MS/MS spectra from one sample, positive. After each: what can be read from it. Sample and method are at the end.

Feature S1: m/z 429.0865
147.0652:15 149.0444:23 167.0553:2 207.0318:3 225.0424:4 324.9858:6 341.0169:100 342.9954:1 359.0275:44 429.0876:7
Reads as siloxane background ion. Confidence 0.95. Elutes at 16.0 min.

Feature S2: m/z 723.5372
146.9814:11[C2H5NaO4P+] 500.4818:2 518.4921:2 540.4737:100 664.4664:42[C36H68NNaO6P+ loss of C3H9N] 723.5392:4[C39H77N2NaO6P+ (precursor)]
A weak lead: SM 34:2;O2, C39H77N2O6P, [M+Na]+. Confidence 0.55. Elutes at 16.2 min.

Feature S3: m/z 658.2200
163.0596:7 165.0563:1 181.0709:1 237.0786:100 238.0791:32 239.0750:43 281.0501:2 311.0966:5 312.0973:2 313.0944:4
Fragments with one fitting formula: 163.0596 C6H11O5+. Ranked ion formulas (unconfirmed): C31H36N3O13+, score 0.12. Elutes at 16.4 min.

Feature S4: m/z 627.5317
91.0537:17[C7H7+] 93.0694:11[C7H9+] 95.0850:28[C7H11+] 97.1007:10[C7H13+] 105.0695:15[C8H9+] 107.0852:7[C8H11+] 109.1008:17[C8H13+] 117.0694:7[C9H9+] 119.0852:22[C9H11+] 121.1008:9[C9H13+] 123.1165:9[C9H15+] 131.0852:9[C10H11+] 133.1009:18[C10H13+] 147.1165:9[C11H15+] 203.1790:20[C15H23+] 341.3040:100[C21H41O3+] 395.3145:10[C24H43O4+] 627.5337:42[C41H71O4+ (precursor)]
Ion formula probably C41H71O4+. Elutes at 16.6 min.

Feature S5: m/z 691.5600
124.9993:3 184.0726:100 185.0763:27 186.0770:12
Reads as inorganic or metal-containing ion. A better scan would help confirm this. Confidence 0.78. Elutes at 16.9 min.

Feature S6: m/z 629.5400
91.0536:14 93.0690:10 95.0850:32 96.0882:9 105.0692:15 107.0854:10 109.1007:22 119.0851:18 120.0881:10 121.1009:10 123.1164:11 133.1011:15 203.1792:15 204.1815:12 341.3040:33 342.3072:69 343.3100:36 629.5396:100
Fragments with one fitting formula: 133.1011 C10H13+, 123.1164 C9H15+, 121.1009 C9H13+, 119.0851 C9H11+, 109.1007 C8H13+, 107.0854 C8H11+, 105.0692 C8H9+, 95.0850 C7H11+, 93.0690 C7H9+, 91.0536 C7H7+. Often a marker: 91.0536 (benzyl or tropylium); isomers are possible. Elutes at 16.9 min.

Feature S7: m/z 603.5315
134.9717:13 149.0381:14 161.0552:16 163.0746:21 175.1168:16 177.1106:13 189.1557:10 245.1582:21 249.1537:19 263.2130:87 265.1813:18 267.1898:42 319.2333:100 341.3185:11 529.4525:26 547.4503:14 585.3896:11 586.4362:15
Ion formula C39H71O4+; adduct and structure open. A better scan would help confirm this. Some main peaks are unassigned, so the spectrum may be mixed. Elutes at 16.9 min.

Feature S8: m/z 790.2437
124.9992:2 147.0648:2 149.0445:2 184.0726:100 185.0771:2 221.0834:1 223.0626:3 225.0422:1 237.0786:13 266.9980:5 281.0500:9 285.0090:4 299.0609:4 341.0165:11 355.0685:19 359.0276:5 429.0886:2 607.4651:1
Reads as siloxane background ion. Confidence 0.95. Elutes at 16.9 min.

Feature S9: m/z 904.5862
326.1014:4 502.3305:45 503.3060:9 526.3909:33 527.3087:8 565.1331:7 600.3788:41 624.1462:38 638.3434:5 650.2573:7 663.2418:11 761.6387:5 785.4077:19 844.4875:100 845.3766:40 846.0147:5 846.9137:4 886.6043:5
Ion formula probably C47H87NO13P+. A better scan would help confirm this. Elutes at 16.9 min.

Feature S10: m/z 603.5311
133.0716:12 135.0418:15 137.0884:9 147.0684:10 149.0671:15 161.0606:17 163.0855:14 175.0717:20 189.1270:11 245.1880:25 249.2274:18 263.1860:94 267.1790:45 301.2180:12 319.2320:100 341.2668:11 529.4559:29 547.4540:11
Ion formula probably C39H71O4+. Some main peaks are unassigned, so the spectrum may be mixed. Elutes at 17.0 min.

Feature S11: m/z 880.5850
90.0573:3 102.1042:3 111.8601:3 175.1198:4 184.0727:100[C5H15NO4P+] 236.1425:5[C17H18N+] 330.3668:3 375.3217:4 502.3266:25[C26H49NO6P+] 525.3165:5[C25H50O9P+] 526.3259:23 542.4710:3 576.2469:4 600.2513:14 761.4310:7 820.5038:11[C42H77O13P+•] 851.6192:3
Ion formula probably C45H87NO13P+. A better scan would help confirm this. Confidence 0.68. Elutes at 17.1 min.

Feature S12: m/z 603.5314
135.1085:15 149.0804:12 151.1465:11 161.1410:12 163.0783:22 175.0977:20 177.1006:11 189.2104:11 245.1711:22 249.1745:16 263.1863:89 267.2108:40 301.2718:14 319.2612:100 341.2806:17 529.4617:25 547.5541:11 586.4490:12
Ion formula probably C39H71O4+. Elutes at 17.2 min.

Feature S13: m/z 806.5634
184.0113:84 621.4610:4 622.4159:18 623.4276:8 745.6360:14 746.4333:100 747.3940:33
Ion formula probably C46H81NO8P+. A better scan would help confirm this. Some main peaks are unassigned, so the spectrum may be mixed. Elutes at 17.3 min.

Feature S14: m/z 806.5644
184.0155:100[C7H7NO3P+] 184.8111:1 504.2712:1 524.3062:1 622.5510:5 623.5044:3 745.4577:4 746.4661:28 747.4612:11
C46H81NO8P+; most likely C46H80NO8P as [M+H]+. No structure assigned. Likely class: Glycerophospholipids. Confidence 0.81. Elutes at 17.6 min.

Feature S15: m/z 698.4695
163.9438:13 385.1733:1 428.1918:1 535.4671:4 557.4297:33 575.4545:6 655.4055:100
Ion formula C36H70NNaO8P+; adduct and structure open. A better scan would help confirm this. Some main peaks are unassigned, so the spectrum may be mixed. Elutes at 17.7 min.

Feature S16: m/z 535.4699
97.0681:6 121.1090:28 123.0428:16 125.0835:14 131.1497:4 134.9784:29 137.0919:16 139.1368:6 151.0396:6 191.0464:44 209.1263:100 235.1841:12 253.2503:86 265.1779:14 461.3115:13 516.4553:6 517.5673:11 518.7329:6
Ion formula C34H63O4+; adduct and structure open. A better scan would help confirm this. Elutes at 17.9 min.

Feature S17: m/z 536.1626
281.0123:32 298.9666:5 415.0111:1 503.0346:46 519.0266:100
Reads as siloxane background ion. A better scan would help confirm this. Confidence 0.93. Elutes at 18.3 min.

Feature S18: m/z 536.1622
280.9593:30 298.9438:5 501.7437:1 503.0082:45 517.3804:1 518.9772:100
Reads as siloxane background ion. A better scan would help confirm this. Confidence 0.93. Elutes at 18.4 min.

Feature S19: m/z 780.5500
146.9813:50[C2H5NaO4P+] 207.0843:3 218.7757:4 288.1948:3 422.4373:3 465.2438:5 575.5014:26 597.4835:100 625.0491:3 627.6080:3 648.3474:3 706.9445:3 721.4761:58[C39H71NaO8P+ loss of C3H9N] 780.5486:39[C42H80NNaO8P+ (precursor)]
C42H80NNaO8P+; most likely C42H80NO8P as [M+Na]+. No structure assigned. Likely class: Glycerophospholipids. Confidence 0.82. Elutes at 18.7 min.

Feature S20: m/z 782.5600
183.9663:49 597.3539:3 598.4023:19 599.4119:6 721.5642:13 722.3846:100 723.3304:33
Ion formula probably C42H82NNaO8P+. A better scan would help confirm this. Some main peaks are unassigned, so the spectrum may be mixed. Elutes at 18.8 min.

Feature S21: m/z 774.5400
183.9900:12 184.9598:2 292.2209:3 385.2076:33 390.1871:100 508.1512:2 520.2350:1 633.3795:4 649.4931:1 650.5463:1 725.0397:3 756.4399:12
Ion formula C45H77NO7P+; adduct and structure open. A better scan would help confirm this. Elutes at 19.5 min.

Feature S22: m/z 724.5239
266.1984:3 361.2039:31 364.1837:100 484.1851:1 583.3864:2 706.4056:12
Ion formula C41H75NO7P+; adduct and structure open. A better scan would help confirm this. Elutes at 19.8 min.

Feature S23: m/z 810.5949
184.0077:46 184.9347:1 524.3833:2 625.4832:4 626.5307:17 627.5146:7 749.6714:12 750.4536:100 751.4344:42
Ion formula probably C46H85NO8P+. A better scan would help confirm this. Some main peaks are unassigned, so the spectrum may be mixed. Elutes at 20.6 min.

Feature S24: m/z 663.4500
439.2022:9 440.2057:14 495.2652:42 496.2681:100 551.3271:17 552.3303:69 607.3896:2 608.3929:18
[M+H]+ of C42H63O4P, probably Tris(2,4-di-tert-butylphenyl)phosphate, CC(C)(C)c1ccc(OP(=O)(Oc2ccc(C(C)(C)C)cc2C(C)(C)C)Oc2ccc(C(C)(C)C)cc2C(C)(C)C)c(C(C)(C)C)c1. Some main peaks are unassigned, so the spectrum may be mixed. Elutes at 20.8 min.

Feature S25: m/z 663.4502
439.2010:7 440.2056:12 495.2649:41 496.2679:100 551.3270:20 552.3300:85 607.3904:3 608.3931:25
[M+H]+ of C42H63O4P, probably Tris(2,4-di-tert-butylphenyl)phosphate, CC(C)(C)c1ccc(OP(=O)(Oc2ccc(C(C)(C)C)cc2C(C)(C)C)Oc2ccc(C(C)(C)C)cc2C(C)(C)C)c(C(C)(C)C)c1. Some main peaks are unassigned, so the spectrum may be mixed. Elutes at 20.9 min.

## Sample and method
Organism or sample type: Homo sapiens
Acquired on: LTQ Velos ETD
Material: blood plasma
Clinical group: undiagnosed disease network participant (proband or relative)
Method: LC-MS/MS lipidomics, positive mode
Dataset: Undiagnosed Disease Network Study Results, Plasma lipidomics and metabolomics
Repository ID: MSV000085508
